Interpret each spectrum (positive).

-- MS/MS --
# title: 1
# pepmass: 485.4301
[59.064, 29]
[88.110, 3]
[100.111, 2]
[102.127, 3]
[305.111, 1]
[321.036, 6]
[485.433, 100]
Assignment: Ion formula probably C28H57N2O4+. This ion alone may not settle the call. Eluted at 332 s.

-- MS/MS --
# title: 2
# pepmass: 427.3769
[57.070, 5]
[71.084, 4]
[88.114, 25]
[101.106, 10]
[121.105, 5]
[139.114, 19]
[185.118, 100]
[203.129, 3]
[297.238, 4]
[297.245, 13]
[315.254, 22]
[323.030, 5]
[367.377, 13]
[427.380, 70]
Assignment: Likely formula C26H50O4 ([M+H]+, ion C26H51O4+). Likely class: Fatty Acyls. This scan alone may not settle the call. Estimated probability 0.92. Eluted at 322 s.
Assigned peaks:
  57.070 = C4H9+
  139.114 = C9H15O+
  185.118 = C10H17O3+
  297.245 = C18H33O3+ (loss of C8H18O)
  315.254 = C18H35O4+ (loss of C8H16)
  427.380 = C26H51O4+ precursor
Structure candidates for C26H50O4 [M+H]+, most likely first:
  0.30 Dioctyl sebacate, CCCCCCCCOC(=O)CCCCCCCCC(=O)OCCCCCCCC
  0.07 bis (2ethylhexyl) sebacate, CCCCC(CC)COC(=O)CCCCCCCCC(=O)OCC(CC)CCCC
  0.05 10-O-(2-ethylhexyl) 1-O-octyl decanedioate, CCCCCCCCOC(=O)CCCCCCCCC(=O)OCC(CC)CCCC
  0.03 bis(6-methylheptyl) decanedioate, CC(C)CCCCCOC(=O)CCCCCCCCC(=O)OCCCCCC(C)C
  0.55 none of these

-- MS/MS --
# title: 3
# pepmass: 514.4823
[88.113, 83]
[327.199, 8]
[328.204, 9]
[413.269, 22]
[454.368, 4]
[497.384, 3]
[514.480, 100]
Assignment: By mass alone: 88.113 C5H14N+. Ranked ion formulas (unconfirmed): C31H64NO4+ (score 0.27, explains 33%). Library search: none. Eluted at 338 s.

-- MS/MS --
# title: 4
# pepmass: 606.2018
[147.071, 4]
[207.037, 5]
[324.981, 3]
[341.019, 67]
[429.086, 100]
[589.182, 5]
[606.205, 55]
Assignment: Likely siloxane background ion. Estimated probability 0.95. Eluted at 332 s.

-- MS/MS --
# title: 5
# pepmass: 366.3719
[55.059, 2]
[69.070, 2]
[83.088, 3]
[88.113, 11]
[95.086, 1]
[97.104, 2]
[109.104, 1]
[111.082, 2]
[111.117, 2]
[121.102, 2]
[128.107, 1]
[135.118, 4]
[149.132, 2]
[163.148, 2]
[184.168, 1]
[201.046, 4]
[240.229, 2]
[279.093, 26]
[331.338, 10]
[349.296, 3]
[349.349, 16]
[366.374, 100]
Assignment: Mass differences fit NH3 to 349.349, H2O + NH3 to 331.338. By mass alone: 135.118 C10H15+, 121.102 C9H13+, 111.117 C8H15+, 88.113 C5H14N+, 69.070 C5H9+. Formula: undetermined. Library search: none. Eluted at 324 s.

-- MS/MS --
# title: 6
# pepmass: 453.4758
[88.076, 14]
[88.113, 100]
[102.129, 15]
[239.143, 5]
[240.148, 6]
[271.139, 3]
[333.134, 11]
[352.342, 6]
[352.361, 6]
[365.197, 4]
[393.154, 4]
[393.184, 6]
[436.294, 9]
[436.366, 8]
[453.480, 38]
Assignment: Ion formula probably C29H61N2O+. This scan alone may not settle the call. Estimated probability 0.68. Eluted at 322 s.
Assigned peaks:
  88.076 = C4H10NO+
  88.113 = C5H14N+
  102.129 = C6H16N+
  352.361 = C23H46NO+ (loss of C6H15N)
  453.480 = C29H61N2O+ precursor

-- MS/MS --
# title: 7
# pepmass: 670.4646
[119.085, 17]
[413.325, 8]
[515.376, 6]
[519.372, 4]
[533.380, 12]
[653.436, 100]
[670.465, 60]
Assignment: Likely formula C40H60O7 ([M+NH4]+, ion C40H64NO7+). Estimated probability 0.79. Eluted at 323 s.
Assigned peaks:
  119.085 = C9H11+
  413.325 = C24H45O5+
  515.376 = C32H51O5+ (loss of C8H13NO2)
  533.380 = C32H53O6+ (loss of C8H11NO)
  653.436 = C40H61O7+ (loss of NH3)
  670.465 = C40H64NO7+ precursor
Structure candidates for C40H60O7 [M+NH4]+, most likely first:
  0.30 CCCCCCCCCCCCCCCCCC(=O)OCC(O)C1OC(c2ccc(C)cc2)OC2COC(c3ccc(C)cc3)OC21
  0.03 CCCCCCCCCCCCCCCCCC(=O)OCC(O)C1OC(c2ccc(C)c(C)c2)OC2COC(c3ccccc3)OC21 (in silico)
  0.03 CCCCCCCCCCCCCCCC(=O)OCC(O)C1OC(c2ccc(CC)cc2)OC2COC(c3ccc(CC)cc3)OC21 (in silico)
  0.64 none of these

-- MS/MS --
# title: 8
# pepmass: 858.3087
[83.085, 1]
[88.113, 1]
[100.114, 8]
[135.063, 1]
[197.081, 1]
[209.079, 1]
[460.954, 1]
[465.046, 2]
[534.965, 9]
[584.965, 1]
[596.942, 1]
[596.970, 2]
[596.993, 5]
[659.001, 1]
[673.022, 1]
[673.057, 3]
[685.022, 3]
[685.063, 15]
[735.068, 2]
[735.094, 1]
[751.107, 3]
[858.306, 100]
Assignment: By mass alone: 100.114 C6H14N+, 88.113 C5H14N+. Formula: undetermined. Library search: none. Eluted at 334 s.

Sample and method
Sample origin: Rattus norvegicus
Sample: material: lipid standards; method: RP LC-QTOF
Dataset: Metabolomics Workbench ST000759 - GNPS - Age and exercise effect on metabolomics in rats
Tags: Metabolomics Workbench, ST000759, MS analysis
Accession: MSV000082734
